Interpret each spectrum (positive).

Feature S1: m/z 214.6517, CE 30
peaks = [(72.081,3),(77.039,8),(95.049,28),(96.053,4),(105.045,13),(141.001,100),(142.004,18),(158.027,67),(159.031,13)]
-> No annotation. The spectrum may be mixed. Retention time: 234 s.

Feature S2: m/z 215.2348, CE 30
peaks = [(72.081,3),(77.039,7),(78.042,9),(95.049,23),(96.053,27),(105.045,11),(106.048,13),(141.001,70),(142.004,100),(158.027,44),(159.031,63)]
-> No annotation. The spectrum may be mixed. Retention time: 436 s.

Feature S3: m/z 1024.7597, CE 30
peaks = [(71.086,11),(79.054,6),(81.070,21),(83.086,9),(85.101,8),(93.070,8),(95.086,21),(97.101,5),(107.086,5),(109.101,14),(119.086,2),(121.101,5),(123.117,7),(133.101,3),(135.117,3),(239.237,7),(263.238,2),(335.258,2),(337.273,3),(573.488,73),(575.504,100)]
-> Low-mass fragments fit 123.117 C9H15+, 121.101 C9H13+, 109.101 C8H13+, 107.086 C8H11+, 95.086 C7H11+, 93.070 C7H9+, 85.101 C6H13+, 83.086 C6H11+, 81.070 C6H9+, 79.054 C6H7+, 71.086 C5H11+. Retention time: 426 s.

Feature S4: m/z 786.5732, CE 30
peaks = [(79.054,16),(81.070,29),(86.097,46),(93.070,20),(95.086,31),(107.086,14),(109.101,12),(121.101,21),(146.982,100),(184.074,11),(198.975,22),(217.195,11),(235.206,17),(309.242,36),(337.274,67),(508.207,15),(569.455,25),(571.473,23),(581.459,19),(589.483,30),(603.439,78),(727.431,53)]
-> Low-mass fragments fit 121.101 C9H13+, 109.101 C8H13+, 107.086 C8H11+, 95.086 C7H11+, 93.070 C7H9+, 86.097 C5H12N+, 81.070 C6H9+, 79.054 C6H7+. Retention time: 223 s.

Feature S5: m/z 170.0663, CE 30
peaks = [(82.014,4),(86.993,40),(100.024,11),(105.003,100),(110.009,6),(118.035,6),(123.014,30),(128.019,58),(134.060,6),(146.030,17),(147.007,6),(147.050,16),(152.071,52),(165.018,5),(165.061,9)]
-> Reads as magnesium adduct ion (MgC6H12NO3+). Retention time: 26 s.

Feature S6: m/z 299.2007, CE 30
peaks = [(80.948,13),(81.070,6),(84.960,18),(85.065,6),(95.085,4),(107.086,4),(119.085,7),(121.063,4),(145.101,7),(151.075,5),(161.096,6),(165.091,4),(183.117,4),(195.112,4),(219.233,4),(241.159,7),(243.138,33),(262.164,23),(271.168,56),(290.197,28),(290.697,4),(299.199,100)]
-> Tentative composition C20H27O2+. Retention time: 38 s.

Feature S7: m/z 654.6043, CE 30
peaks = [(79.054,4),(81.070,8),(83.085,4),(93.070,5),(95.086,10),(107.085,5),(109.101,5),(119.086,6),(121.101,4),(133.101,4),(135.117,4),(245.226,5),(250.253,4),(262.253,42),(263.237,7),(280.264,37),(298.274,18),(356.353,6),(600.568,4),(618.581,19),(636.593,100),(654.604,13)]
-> A weak lead: Cer 40:1;O4, C40H79NO5, [M+H]+. Retention time: 394 s.
Assigned peaks: m/z 79.054 C6H7+; m/z 81.070 C6H9+; m/z 93.070 C7H9+; m/z 95.086 C7H11+; m/z 107.085 C8H11+; m/z 109.101 C8H13+; m/z 119.086 C9H11+; m/z 121.101 C9H13+; m/z 133.101 C10H13+; m/z 245.226 C18H29+; m/z 262.253 C18H32N+; m/z 263.237 C18H31O+; m/z 280.264 C18H34NO+; m/z 298.274 C18H36NO2+; m/z 356.353 C22H46NO2+; m/z 618.581 C40H76NO3+ loss of 2 H2O; m/z 636.593 C40H78NO4+ loss of H2O; m/z 654.604 precursor

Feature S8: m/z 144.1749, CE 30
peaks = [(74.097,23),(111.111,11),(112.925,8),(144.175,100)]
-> Ion C9H22N+, likely [M+H]+ of C9H21N; structure open. Likely class: Organonitrogen compounds. Retention time: 545 s.
Possible structures for C9H21N [M+H]+ (probability): Tripropylamine, CCCN(CCC)CCC 26%; something else 74%
Assigned peaks: m/z 74.097 C4H12N+ loss of C5H10; m/z 144.175 precursor

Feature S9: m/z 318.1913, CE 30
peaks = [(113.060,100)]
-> Tentative composition C15H28NO6+. Retention time: 42 s.
Assigned peaks: m/z 113.060 C6H9O2+

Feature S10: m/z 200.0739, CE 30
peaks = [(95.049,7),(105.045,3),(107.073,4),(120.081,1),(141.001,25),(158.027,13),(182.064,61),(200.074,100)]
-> Tentative composition C9H14NO2S+. Retention time: 476 s.
Assigned peaks: m/z 95.049 C6H7O+; m/z 141.001 C6H5O2S+ loss of C3H9N; m/z 158.027 C6H8NO2S+ loss of C3H6; m/z 182.064 C9H12NOS+ loss of H2O; m/z 200.074 precursor

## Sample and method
Source: Arabidopsis thaliana
Mass spectrometer: Thermo Q Exactive HF hybrid Orbitrap
This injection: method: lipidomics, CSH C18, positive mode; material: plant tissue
Dataset: Arabidopsis Nit1 knockout metabolomics
